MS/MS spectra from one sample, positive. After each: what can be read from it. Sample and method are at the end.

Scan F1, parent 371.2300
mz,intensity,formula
327.1991,11,
285.0102,15,
252.0338,6,
237.2043,3,
213.1105,16,
187.1912,4,
181.0837,5,
177.1126,7,C8H17O4+
165.1590,3,
140.0683,42,
133.0861,55,C6H13O3+
130.0861,3,
127.0388,4,C6H7O3+
120.9941,3,
106.0653,4,
91.0575,37,
89.0600,100,C4H9O2+
88.9060,3,
87.8971,3,
87.0444,8,C4H7O2+
73.0472,15,
73.0289,14,C3H5O2+
Assignment: [M+H]+ of C16H34O9; probably Octaethylene glycol, OCCOCCOCCOCCOCCOCCOCCOCCO or a near isomer. Class: Organooxygen compounds. tR 67 s.
Candidates for C16H34O9 [M+H]+, with the chance of each: 50% Octaethylene glycol, OCCOCCOCCOCCOCCOCCOCCOCCO; 50% something else

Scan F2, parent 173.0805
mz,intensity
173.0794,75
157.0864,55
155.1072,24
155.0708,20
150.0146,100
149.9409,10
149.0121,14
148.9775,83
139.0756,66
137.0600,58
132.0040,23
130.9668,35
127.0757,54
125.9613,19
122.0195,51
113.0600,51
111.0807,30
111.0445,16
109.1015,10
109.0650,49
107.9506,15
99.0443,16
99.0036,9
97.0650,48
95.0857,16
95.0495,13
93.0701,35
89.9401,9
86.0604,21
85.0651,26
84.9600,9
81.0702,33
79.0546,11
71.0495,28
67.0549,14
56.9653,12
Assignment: Precursor loses 2 H2O to 137.0600, CH2O2 to 127.0757, C2H4O2 to 113.0600, CH2O2 + H2O to 109.0650. Low-mass fragments fit 95.0857 C7H11+, 93.0701 C7H9+, 81.0702 C6H9+, 79.0546 C6H7+, 67.0549 C5H7+. tR 67 s.

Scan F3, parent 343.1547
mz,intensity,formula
327.2016,7,
236.0588,4,
181.0502,4,C9H9O4+
177.1124,6,
164.0793,10,
163.0758,100,C10H11O2+
140.0685,10,
133.0862,13,
106.0373,2,
105.0338,66,C7H5O+
89.0599,24,
87.0445,11,C4H7O2+
Assignment: [M+H]+ of C20H22O5; best candidate, uncertain: Di(propylene glycol) dibenzoate, CC(COCC(C)OC(=O)c1ccccc1)OC(=O)c1ccccc1. Class: Benzene and substituted derivatives. tR 67 s.
Candidates for C20H22O5 [M+H]+, with the chance of each: 59% Di(propylene glycol) dibenzoate, CC(COCC(C)OC(=O)c1ccccc1)OC(=O)c1ccccc1; 11% 2-(2-benzoyloxypropoxy)propyl benzoate, CC(COC(=O)c1ccccc1)OCC(C)OC(=O)c1ccccc1; 10% 3-(3-benzoyloxypropoxy)propyl benzoate, O=C(OCCCOCCCOC(=O)c1ccccc1)c1ccccc1; 9% 2-(1-benzoyloxypropan-2-yloxy)propyl benzoate, CC(COC(=O)c1ccccc1)OC(C)COC(=O)c1ccccc1; 11% something else

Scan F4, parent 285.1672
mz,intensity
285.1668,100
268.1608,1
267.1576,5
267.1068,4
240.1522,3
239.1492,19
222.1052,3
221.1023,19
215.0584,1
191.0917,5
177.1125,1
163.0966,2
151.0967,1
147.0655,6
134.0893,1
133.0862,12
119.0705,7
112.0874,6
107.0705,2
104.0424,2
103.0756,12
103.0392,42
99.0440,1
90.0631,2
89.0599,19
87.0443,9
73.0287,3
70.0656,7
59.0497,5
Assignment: Precursor loses H2O to 267.1576. Low-mass fragments fit 119.0705 C5H11O3+, 103.0392 C4H7O3+, 89.0599 C4H9O2+, 87.0443 C4H7O2+, 73.0287 C3H5O2+, 70.0656 C4H8N+, 59.0497 C3H7O+. Commonly read as 89.0599 (polyethylene glycol unit), 70.0656 (proline immonium), though other structures fit. Formula candidates: C10H25N2O7+ 0.43. tR 68 s.

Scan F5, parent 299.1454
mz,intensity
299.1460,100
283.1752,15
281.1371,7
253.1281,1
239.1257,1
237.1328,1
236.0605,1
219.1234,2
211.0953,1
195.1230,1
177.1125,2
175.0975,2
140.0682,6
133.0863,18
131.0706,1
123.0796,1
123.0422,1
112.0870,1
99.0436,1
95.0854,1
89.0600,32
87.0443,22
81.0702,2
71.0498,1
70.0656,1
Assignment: Low-mass fragments fit 89.0600 C4H9O2+, 87.0443 C4H7O2+, 81.0702 C6H9+. Commonly read as 89.0600 (polyethylene glycol unit), though other structures fit. Formula candidates: C10H23N2O8+ 0.25. tR 69 s.

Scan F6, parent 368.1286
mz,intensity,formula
325.1387,8,
324.1371,53,C15H22N3O3S+
323.1376,5,
307.9131,5,
307.1109,54,C15H19N2O3S+
301.9641,5,
280.1181,6,
279.1163,21,C14H19N2O2S+
261.1057,9,C14H17N2OS+
251.0261,5,
216.0837,6,C13H14NS+
209.0767,13,
192.0654,8,C10H10NO3+
191.8176,5,
191.0860,17,
189.0698,36,
181.0837,58,C8H11N3O2+•
175.0866,42,C10H11N2O+
174.0587,47,C7H12NO2S+
160.0433,49,C6H10NO2S+
151.0870,19,C8H11N2O+
148.0760,7,C9H10NO+
147.0918,38,C9H11N2+
140.0685,25,
134.0603,18,C8H8NO+
128.0530,26,C6H10NS+
109.1016,5,C8H13+
107.0683,8,
106.0653,100,C7H8N+
100.0395,6,C4H6NO2+
91.0545,9,C7H7+
87.0445,5,C4H7O2+
87.0265,7,C4H7S+
81.0700,5,C6H9+
70.0656,5,C4H8N+
69.0451,7,C3H5N2+
Assignment: Ion C16H22N3O5S+, likely [M+H]+ of C16H21N3O5S; structure open. Class: Carboxylic acids and derivatives. tR 70 s.
Candidates for C16H21N3O5S [M+H]+, with the chance of each: 43% CC1(C)SC(C(NC(=O)C(N)c2ccccc2)C(=O)O)NC1C(=O)O; 3% CC(C)(S)C(N=CC(NC(=O)C(N)c1ccccc1)C(=O)O)C(=O)O (in silico); 54% something else

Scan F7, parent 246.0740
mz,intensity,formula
246.0740,100,C11H13NNaO4+ (precursor)
229.1075,3,
211.0970,5,
198.9894,18,
193.0862,3,C11H13O3+
188.8185,1,
188.1002,2,
187.0966,19,
184.0970,3,
183.1020,3,
170.0818,2,C8H12NO3+
165.0917,3,C10H13O2+
151.0752,9,C9H11O2+
141.8878,1,
139.0754,2,C8H11O2+
137.0599,2,C8H9O2+
133.0652,1,C9H9O+
125.0600,6,C7H9O2+
124.0871,19,
123.0805,5,C8H11O+
118.0868,2,
115.0757,2,C6H11O2+
115.0369,10,C3H8NaO3+
113.0598,5,C6H9O2+
109.0654,2,C7H9O+
106.8588,2,
99.0441,9,C5H7O2+
97.0651,2,C6H9O+
95.0859,2,C7H11+
95.0492,3,C6H7O+
93.0700,2,C7H9+
89.0234,2,C3H5O3+
88.0760,6,C4H10NO+
81.0704,2,C6H9+
71.0494,1,C4H7O+
69.0704,3,C5H9+
Assignment: Tentative composition C11H13NNaO4+. A better scan would help confirm this. tR 70 s.

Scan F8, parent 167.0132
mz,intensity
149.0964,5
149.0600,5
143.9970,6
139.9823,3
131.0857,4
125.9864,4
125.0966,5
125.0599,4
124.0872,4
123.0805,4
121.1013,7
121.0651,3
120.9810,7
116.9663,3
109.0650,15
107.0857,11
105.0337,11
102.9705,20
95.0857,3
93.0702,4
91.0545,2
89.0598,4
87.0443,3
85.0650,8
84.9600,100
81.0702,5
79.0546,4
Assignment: Probably not a sample metabolite as such: calcium adduct ion, CaC5H7N2O2+. A better scan would help confirm this. tR 70 s.

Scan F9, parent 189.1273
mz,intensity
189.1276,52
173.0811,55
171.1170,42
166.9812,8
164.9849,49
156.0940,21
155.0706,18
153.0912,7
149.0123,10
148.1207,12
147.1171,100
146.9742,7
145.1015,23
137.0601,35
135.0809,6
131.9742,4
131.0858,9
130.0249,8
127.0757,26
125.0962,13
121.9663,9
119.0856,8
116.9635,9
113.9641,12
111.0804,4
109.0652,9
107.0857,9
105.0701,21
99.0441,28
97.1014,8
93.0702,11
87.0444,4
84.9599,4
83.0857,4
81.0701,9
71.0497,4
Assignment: Tentative composition C13H17O+. tR 70 s.

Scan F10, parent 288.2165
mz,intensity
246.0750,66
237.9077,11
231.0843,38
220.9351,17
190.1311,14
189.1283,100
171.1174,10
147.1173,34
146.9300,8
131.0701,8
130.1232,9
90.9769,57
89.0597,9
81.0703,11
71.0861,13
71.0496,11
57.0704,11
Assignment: Tentative composition C15H30NO4+. A better scan would help confirm this. tR 71 s.

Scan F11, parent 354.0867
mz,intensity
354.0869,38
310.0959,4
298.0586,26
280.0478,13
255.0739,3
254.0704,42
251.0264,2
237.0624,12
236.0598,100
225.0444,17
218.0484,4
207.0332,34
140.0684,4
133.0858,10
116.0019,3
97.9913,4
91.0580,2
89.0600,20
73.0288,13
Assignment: Precursor loses C5H7NO3 to 225.0444. Low-mass fragments fit 89.0600 C4H9O2+, 73.0288 C3H5O2+. Commonly read as 89.0600 (polyethylene glycol unit), though other structures fit. tR 71 s.

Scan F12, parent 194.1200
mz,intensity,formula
194.1178,96,C11H16NO2+ (precursor)
177.0075,19,
170.9734,3,
167.0230,11,
166.9848,4,
164.9848,26,
151.0971,4,
150.9901,2,
149.0966,3,
149.0598,3,
149.0125,41,
148.9897,4,
138.0664,3,
136.0473,4,
135.0805,3,
135.0443,45,C8H7O2+
133.0861,25,
131.0019,13,
123.0804,2,
116.9634,3,
107.0703,6,
107.0493,4,
93.0699,2,
89.0600,100,
87.0442,7,C4H7O2+
59.0497,3,
58.0658,15,C3H8N+
56.9653,4,
Assignment: Ion C11H16NO2+, likely [M+H]+ of C11H15NO2; structure open. tR 72 s.

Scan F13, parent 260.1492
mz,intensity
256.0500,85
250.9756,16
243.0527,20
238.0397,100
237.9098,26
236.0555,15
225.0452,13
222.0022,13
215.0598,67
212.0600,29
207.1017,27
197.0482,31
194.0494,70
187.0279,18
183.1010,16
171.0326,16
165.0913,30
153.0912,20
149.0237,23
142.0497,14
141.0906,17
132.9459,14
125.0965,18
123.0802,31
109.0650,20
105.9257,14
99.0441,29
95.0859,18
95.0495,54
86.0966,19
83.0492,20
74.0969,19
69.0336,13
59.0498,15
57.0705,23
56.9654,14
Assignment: Tentative composition C12H22NO5+. Some main peaks are unassigned, so the spectrum may be mixed. tR 72 s.

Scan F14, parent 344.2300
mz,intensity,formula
327.2003,13,C14H31O8+
298.0597,2,
287.0462,2,
280.0486,2,
254.0708,9,
236.0597,11,
225.0432,3,
207.0349,2,
196.8366,2,
177.1123,3,
175.0970,11,C8H15O4+
164.0793,18,
163.0757,100,C10H11O2+
133.0863,27,C6H13O3+
106.0372,8,
105.0337,77,C7H5O+
95.0497,2,
89.0599,38,C4H9O2+
87.0443,30,C4H7O2+
Assignment: [M+NH4]+ of C14H30O8, probably heptaethylene glycol, OCCOCCOCCOCCOCCOCCOCCO. tR 73 s.
Candidates for C14H30O8 [M+NH4]+, with the chance of each: 72% heptaethylene glycol, OCCOCCOCCOCCOCCOCCOCCO; 28% something else

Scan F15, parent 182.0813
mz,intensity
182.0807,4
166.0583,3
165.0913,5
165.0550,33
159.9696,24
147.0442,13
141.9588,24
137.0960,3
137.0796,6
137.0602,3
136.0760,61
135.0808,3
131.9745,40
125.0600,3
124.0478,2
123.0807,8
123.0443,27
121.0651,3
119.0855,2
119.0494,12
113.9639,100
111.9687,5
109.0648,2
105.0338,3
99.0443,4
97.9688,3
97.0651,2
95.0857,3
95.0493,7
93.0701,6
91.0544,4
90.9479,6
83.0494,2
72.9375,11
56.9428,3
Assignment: Composition C9H12NO3+; not identified further. Some main peaks are unassigned, so the spectrum may be mixed. tR 73 s.

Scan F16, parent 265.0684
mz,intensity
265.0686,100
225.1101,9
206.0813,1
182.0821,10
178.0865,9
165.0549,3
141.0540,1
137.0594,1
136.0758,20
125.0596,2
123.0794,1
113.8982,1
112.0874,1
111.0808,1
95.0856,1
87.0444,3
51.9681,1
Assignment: Tentative composition C11H14NaO6+. A better scan would help confirm this. tR 74 s.

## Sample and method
Species: Homo sapiens
Mass spectrometer: Q Exactive
Extract: ethanol-water (9:1)
Method: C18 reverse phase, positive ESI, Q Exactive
Time: day 2
Material: feces
Tags: SEED, untargeted metabolomics, fecal
MassIVE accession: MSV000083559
